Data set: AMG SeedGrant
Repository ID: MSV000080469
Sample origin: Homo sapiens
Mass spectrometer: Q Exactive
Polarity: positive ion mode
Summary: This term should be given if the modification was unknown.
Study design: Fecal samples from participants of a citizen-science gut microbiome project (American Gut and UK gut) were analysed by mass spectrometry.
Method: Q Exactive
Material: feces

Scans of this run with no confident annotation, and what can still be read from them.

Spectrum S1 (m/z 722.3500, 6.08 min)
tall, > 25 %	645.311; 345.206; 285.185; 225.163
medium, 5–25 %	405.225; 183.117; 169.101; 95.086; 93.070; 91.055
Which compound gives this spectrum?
Small ions: 169.101 C13H13+, 95.086 C7H11+, 93.070 C7H9+, 91.055 C7H7+. Formula: undetermined. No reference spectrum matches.

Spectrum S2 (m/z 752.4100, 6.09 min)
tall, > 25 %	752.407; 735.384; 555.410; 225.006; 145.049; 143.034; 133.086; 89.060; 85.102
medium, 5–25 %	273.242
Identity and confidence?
Small ions: 133.086 C6H13O3+, 89.060 C4H9O2+, 85.102 C6H13+. Formula: undetermined. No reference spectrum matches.

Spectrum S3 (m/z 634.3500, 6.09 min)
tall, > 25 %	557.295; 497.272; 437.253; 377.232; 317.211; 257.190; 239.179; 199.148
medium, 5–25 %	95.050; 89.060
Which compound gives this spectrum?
Small ions: 95.050 C6H7O+, 89.060 C4H9O2+. Formula: undetermined. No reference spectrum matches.

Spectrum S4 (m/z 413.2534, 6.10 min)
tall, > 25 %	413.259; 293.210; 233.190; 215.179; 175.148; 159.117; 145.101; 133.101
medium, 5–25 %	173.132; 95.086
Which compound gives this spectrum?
Small ions: 173.132 C13H17+, 159.117 C12H15+, 145.101 C11H13+, 133.101 C10H13+, 95.086 C7H11+. Formula: undetermined. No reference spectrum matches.

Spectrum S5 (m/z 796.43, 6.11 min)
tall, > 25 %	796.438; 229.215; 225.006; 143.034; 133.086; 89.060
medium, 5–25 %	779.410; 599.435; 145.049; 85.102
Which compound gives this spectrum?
Small ions: 133.086 C6H13O3+, 89.060 C4H9O2+, 85.102 C6H13+. Formula: undetermined. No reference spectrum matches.

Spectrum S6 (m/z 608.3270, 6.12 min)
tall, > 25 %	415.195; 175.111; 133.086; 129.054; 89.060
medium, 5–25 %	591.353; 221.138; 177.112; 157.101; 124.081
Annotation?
Small ions: 157.101 C12H13+, 133.086 C6H13O3+, 129.054 C6H9O3+, 89.060 C4H9O2+. Formula: undetermined. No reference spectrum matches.

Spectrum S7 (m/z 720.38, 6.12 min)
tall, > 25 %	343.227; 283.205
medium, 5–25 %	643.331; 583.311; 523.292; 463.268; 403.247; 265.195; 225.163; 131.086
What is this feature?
Small ions: 131.086 C10H11+. Formula: undetermined. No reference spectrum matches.

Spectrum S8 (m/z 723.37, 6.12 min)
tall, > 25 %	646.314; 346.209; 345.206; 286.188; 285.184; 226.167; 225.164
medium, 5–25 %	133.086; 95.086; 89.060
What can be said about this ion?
Small ions: 133.086 C6H13O3+, 95.086 C7H11+, 89.060 C4H9O2+. Formula: undetermined. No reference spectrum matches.

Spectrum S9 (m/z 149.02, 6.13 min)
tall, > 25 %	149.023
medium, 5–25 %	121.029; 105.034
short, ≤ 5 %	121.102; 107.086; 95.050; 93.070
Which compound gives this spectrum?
Formula: undetermined. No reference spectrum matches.

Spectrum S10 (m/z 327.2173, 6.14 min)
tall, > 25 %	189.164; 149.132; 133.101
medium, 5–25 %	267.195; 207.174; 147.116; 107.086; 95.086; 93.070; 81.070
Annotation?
Small ions: 149.132 C11H17+, 147.116 C11H15+, 133.101 C10H13+, 107.086 C8H11+, 95.086 C7H11+, 93.070 C7H9+, 81.070 C6H9+. Formula: undetermined. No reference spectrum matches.

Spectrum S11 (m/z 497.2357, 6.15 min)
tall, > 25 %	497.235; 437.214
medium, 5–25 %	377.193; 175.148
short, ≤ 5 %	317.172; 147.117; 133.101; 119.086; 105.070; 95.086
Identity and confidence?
Small ions: 133.101 C10H13+, 119.086 C9H11+. Formula: undetermined. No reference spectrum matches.

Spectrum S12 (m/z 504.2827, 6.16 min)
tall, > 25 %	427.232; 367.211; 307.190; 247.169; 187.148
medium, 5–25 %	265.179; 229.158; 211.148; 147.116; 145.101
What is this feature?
Small ions: 147.116 C11H15+, 145.101 C11H13+. Formula: undetermined. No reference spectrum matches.

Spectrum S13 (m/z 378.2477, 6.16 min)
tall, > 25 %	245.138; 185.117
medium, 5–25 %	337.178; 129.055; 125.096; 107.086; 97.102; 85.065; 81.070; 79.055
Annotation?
Small ions: 129.055 C6H9O3+, 125.096 C8H13O+, 107.086 C8H11+, 97.102 C7H13+, 85.065 C5H9O+, 81.070 C6H9+, 79.055 C6H7+. Formula: undetermined. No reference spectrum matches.

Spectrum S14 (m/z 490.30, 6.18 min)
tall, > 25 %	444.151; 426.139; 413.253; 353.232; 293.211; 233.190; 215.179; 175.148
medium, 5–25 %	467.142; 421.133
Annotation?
Formula: undetermined. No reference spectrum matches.

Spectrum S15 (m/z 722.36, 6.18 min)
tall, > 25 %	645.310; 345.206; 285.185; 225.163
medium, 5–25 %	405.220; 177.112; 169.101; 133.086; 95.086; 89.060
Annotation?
Small ions: 169.101 C13H13+, 133.086 C6H13O3+, 95.086 C7H11+, 89.060 C4H9O2+. Formula: undetermined. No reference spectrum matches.

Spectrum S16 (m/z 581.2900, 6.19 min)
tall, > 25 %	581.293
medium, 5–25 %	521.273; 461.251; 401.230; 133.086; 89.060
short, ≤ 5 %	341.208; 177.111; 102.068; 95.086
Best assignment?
Small ions: 133.086 C6H13O3+, 95.086 C7H11+, 89.060 C4H9O2+. Formula: undetermined. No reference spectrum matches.

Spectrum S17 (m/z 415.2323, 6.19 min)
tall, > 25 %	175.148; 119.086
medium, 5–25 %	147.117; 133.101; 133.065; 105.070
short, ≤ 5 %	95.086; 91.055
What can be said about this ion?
Small ions: 147.117 C11H15+, 133.101 C10H13+, 119.086 C9H11+, 105.070 C8H9+. Formula: undetermined. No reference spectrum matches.

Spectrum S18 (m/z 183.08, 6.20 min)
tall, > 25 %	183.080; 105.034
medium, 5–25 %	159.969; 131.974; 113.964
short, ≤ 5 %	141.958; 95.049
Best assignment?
Formula: undetermined. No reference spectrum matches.

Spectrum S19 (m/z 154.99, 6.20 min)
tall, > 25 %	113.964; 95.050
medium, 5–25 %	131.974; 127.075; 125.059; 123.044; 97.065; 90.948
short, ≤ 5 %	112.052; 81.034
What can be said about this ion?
Reads as iron adduct ion (FeC4H7N2O+).

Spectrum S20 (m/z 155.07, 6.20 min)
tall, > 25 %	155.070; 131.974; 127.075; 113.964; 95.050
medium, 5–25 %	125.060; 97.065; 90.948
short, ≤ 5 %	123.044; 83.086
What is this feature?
Small ions: 127.075 C7H11O2+, 125.060 C7H9O2+, 97.065 C6H9O+, 95.050 C6H7O+. Formula: undetermined. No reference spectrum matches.

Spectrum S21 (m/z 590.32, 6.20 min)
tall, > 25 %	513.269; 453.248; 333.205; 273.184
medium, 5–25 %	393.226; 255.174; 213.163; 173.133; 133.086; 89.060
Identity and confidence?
Small ions: 173.133 C13H17+, 133.086 C6H13O3+, 89.060 C4H9O2+. Formula: undetermined. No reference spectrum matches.

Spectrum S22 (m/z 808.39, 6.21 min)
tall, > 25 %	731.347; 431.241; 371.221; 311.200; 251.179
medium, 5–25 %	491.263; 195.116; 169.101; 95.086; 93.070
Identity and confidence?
Small ions: 169.101 C13H13+, 95.086 C7H11+, 93.070 C7H9+. Formula: undetermined. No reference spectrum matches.

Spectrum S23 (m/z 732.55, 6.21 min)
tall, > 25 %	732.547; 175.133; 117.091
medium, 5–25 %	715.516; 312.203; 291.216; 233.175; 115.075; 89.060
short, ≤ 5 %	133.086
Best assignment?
Small ions: 117.091 C6H13O2+, 115.075 C6H11O2+, 89.060 C4H9O2+. Formula: undetermined. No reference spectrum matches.

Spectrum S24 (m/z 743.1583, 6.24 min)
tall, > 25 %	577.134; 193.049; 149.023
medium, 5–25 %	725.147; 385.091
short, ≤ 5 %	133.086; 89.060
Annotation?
Formula: undetermined. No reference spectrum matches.

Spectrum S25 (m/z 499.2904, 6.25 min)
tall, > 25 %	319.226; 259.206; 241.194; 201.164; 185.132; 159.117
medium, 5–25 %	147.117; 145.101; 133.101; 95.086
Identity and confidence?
Small ions: 159.117 C12H15+, 147.117 C11H15+, 145.101 C11H13+, 133.101 C10H13+, 95.086 C7H11+. Formula: undetermined. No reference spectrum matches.

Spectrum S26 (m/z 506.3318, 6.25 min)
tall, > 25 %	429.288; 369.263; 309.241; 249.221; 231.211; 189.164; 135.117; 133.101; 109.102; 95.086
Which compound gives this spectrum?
Small ions: 135.117 C10H15+, 133.101 C10H13+, 109.102 C8H13+, 95.086 C7H11+. Formula: undetermined. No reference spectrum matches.

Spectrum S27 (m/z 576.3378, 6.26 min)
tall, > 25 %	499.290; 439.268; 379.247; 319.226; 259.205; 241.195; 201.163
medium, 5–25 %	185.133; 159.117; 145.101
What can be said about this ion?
Small ions: 159.117 C12H15+, 145.101 C11H13+. Formula: undetermined. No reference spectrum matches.

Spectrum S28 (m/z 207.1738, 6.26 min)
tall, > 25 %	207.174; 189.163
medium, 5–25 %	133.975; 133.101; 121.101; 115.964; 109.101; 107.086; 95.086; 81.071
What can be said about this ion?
Small ions: 133.101 C10H13+, 121.101 C9H13+, 109.101 C8H13+, 107.086 C8H11+, 95.086 C7H11+, 81.071 C6H9+. Formula: undetermined. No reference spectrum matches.

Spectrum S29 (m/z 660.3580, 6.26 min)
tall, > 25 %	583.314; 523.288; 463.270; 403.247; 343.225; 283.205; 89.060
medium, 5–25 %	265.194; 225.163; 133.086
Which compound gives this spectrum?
Small ions: 133.086 C6H13O3+, 89.060 C4H9O2+. Formula: undetermined. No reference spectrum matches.

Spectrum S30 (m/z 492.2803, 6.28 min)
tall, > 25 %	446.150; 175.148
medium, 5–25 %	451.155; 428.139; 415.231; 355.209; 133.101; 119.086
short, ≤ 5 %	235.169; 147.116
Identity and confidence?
Small ions: 133.101 C10H13+, 119.086 C9H11+. Formula: undetermined. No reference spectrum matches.
